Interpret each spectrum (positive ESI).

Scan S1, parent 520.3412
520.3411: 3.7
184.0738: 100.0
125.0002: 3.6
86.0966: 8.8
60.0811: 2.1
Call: C26H51NO7P+; most likely C26H50NO7P as [M+H]+. No structure assigned. Class: Glycerophospholipids. Estimated probability 0.95. RT 5.5 min. Collision energy 30.
Peak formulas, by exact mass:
  m/z 86.0966 C5H12N+
  m/z 184.0738 C5H15NO4P+
  m/z 520.3411 C26H51NO7P+ precursor

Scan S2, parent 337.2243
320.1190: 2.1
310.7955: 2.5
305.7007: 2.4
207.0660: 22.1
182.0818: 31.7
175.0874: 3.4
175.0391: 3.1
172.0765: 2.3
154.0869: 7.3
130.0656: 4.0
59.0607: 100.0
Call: Tentative formulas, best first: C17H29N4O3+ 0.88. Top candidate: [M+H]+ of C17H28N4O3. Assuming C17H29N4O3+: peaks explained: 182.0818 C9H12NO3+, 154.0869 C8H12NO2+, 130.0656 C9H8N+, 59.0607 C2H7N2+. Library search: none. RT 5.8 min. Collision energy 30.

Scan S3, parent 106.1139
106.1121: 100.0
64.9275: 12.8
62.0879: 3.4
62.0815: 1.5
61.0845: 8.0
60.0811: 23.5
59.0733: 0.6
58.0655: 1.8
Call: Ion formula C5H14NO+; adduct and structure open. The selected precursor is its M+2 isotope peak. RT 5.4 min. Collision energy 30.

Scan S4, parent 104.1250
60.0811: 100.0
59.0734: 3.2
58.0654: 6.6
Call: Best ion formula, uncertain: C6H16N+. The selected precursor is its M+2 isotope peak. Estimated probability 0.72. The spectrum may be mixed. RT 5.4 min. Collision energy 30.

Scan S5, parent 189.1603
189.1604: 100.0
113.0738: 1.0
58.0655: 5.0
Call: Ion formula C9H21N2O2+; adduct and structure open. A better scan would help confirm this. Estimated probability 0.96. RT 6.0 min. Collision energy 30.
Peak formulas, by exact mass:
  m/z 58.0655 C3H8N+ loss of C6H13NO2
  m/z 189.1604 C9H21N2O2+ precursor

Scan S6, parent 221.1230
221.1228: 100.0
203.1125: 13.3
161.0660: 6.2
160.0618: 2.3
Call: Ion formula C10H14N5O+; adduct and structure open. The selected precursor is its M+1 isotope peak. RT 6.1 min. Collision energy 30.

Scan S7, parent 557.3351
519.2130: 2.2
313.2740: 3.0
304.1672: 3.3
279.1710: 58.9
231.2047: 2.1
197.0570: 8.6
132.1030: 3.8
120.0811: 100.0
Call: Ion formula C29H50NO7S+; adduct and structure open. Class: Steroids and steroid derivatives. The selected precursor is its M+1 isotope peak. Estimated probability 0.94. RT 5.8 min. Collision energy 30.

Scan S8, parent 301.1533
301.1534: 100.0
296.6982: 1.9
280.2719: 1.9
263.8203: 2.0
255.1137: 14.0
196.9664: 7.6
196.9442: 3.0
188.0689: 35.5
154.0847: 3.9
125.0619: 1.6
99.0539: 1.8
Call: Best ion formula, uncertain: C15H22N2NaO3+. Estimated probability 0.68. RT 5.7 min. Collision energy 30.
Peak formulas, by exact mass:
  m/z 99.0539 C2H8N2NaO+
  m/z 154.0847 C6H13NNaO2+ loss of C9H9NO
  m/z 188.0689 C9H11NNaO2+ loss of C6H11NO
  m/z 301.1534 C15H22N2NaO3+ precursor
Possible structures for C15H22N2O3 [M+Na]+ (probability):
  0.11 H-Phe-Leu-OH, CC(C)CC(NC(=O)C(N)Cc1ccccc1)C(=O)O
  0.04 santacruzamate A, CCOC(=O)NCCCC(=O)NCCc1ccccc1
  0.85 not listed

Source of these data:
Organism or sample type: Homo sapiens
Acquired on: Thermo Q Exactive Plus Orbitrap
Study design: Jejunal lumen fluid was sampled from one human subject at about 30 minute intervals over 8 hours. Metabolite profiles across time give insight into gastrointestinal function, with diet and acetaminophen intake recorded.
Run details: time: time point 8; method: HILIC, positive mode; material: jejunum lumen supernatant; factor: Time point 8
Data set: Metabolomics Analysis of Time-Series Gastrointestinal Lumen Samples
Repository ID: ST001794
